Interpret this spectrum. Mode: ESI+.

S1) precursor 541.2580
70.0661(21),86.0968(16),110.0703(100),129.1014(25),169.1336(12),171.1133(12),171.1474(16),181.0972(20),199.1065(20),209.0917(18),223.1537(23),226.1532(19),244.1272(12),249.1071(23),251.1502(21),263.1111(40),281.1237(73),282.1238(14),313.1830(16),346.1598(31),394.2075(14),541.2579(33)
Fragments with one fitting formula: 86.0968 C5H12N+, 70.0661 C4H8N+. Possible markers: 86.0968 (leucine or isoleucine immonium), 70.0661 (proline immonium). RT 147 s.

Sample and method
Source given for the study: food metagenome
Acquired on: maXis
Study design: Untargeted LC-MS/MS metabolomics of simple and complex foods extracted in ethanol, part of a global food survey (plate 1). Samples were run at different dilutions alongside solvent blanks and standard mixes.
Preparation in this study: Foods extracted in ethanol; C18 reversed-phase UHPLC on a Bruker maXis Impact, positive polarity LC-MS/MS.
Extract: ethanol
Method: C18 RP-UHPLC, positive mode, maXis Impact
Dose: 1x dilution
Material: food
Project: FOOD Project - Plate 1
